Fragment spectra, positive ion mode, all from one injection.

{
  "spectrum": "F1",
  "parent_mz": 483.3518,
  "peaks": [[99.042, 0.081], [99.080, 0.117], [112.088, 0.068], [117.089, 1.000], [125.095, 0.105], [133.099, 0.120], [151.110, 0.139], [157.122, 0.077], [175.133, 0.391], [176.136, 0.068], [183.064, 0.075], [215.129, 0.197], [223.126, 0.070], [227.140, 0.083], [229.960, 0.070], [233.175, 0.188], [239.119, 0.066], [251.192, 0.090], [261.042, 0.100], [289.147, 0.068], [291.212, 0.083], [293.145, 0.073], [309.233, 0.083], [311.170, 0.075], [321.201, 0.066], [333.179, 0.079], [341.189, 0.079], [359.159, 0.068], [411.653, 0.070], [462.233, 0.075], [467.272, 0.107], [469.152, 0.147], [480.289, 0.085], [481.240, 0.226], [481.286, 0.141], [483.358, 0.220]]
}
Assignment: Ion formula probably C24H51O9+. Some main peaks are unassigned, so the spectrum may be mixed. RT = 4.2 min

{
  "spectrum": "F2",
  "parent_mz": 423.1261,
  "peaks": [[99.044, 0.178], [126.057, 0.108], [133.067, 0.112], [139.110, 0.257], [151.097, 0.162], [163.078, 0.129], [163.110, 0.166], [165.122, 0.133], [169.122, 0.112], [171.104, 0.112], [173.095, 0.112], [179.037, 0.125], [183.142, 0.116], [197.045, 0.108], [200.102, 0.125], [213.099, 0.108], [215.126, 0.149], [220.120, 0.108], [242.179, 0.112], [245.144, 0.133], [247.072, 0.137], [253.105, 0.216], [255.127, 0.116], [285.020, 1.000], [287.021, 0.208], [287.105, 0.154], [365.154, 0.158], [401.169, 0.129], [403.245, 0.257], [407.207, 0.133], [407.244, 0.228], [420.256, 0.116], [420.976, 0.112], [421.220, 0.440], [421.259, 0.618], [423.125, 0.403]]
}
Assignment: Ion formula probably C18H24NaO10+. RT = 4.2 min

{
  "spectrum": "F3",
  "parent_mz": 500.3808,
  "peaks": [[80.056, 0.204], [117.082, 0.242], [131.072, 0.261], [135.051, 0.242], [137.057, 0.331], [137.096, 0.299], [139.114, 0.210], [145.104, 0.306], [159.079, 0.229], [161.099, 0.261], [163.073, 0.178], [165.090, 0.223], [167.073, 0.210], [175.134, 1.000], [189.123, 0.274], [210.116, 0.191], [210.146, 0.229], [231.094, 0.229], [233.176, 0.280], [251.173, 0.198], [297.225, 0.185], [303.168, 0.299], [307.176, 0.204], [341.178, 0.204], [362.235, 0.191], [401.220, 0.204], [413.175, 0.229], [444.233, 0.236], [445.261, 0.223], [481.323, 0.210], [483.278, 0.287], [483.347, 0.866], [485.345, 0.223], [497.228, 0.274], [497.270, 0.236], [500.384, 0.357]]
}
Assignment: Ion formula probably C24H54NO9+. This scan alone may not settle the call. Some main peaks are unassigned, so the spectrum may be mixed. RT = 4.2 min

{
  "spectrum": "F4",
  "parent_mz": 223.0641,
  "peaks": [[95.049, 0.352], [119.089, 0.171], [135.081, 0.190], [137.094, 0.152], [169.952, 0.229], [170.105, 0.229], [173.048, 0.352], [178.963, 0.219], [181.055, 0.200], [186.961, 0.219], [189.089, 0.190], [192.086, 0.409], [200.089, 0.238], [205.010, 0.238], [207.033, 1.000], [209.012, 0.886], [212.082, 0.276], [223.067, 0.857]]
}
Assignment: Reads as siloxane background ion. This scan alone may not settle the call. Confidence 0.93. RT = 4.2 min

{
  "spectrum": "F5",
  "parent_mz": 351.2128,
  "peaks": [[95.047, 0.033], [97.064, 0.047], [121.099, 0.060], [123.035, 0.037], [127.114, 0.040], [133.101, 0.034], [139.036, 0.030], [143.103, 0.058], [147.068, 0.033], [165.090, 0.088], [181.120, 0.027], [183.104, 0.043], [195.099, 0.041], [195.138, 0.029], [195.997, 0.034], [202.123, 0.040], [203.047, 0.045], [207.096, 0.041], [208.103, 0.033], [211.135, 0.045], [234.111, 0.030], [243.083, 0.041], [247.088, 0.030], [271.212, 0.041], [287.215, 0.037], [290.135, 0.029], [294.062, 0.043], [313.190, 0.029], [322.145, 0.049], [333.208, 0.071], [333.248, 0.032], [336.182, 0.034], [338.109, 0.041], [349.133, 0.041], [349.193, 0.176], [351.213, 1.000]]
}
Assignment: Ion formula probably C18H32NaO5+. This scan alone may not settle the call. RT = 4.2 min

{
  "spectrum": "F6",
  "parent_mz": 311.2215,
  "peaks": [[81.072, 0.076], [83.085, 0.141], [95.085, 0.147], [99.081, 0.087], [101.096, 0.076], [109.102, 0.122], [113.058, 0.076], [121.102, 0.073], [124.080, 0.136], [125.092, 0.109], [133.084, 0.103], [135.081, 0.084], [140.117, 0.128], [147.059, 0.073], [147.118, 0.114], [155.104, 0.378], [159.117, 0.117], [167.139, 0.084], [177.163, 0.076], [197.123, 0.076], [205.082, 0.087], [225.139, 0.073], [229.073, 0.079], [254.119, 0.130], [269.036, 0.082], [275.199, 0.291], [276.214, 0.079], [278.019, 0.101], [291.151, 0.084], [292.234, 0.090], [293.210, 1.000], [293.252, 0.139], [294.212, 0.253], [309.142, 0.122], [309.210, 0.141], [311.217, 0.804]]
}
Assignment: Precursor loses H2O to 293.210. Low-mass fragments fit 135.081 C9H11O+, 121.102 C9H13+, 101.096 C6H13O+, 95.085 C7H11+, 83.085 C6H11+. RT = 4.2 min

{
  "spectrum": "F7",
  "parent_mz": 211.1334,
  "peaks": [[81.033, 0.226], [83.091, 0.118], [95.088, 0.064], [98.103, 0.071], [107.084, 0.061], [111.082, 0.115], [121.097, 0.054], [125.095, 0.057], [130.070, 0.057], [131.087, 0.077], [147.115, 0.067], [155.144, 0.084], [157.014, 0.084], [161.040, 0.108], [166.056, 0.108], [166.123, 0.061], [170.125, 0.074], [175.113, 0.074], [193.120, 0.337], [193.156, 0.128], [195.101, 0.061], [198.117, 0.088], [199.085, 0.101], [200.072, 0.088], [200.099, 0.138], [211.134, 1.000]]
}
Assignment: Composition C12H19O3+; not identified further. This scan alone may not settle the call. RT = 4.3 min

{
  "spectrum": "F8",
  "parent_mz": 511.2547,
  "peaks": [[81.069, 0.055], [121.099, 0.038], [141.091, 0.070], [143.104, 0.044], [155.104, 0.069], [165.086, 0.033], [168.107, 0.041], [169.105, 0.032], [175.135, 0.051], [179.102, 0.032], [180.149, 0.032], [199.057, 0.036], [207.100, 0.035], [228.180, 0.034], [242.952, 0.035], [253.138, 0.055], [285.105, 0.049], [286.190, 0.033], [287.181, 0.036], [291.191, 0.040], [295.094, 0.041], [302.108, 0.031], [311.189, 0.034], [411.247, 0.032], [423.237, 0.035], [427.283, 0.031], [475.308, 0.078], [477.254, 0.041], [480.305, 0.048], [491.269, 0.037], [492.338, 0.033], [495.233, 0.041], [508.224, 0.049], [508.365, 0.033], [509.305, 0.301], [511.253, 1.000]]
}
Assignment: Low-mass fragments fit 141.091 C8H13O2+, 81.069 C6H9+. RT = 4.3 min
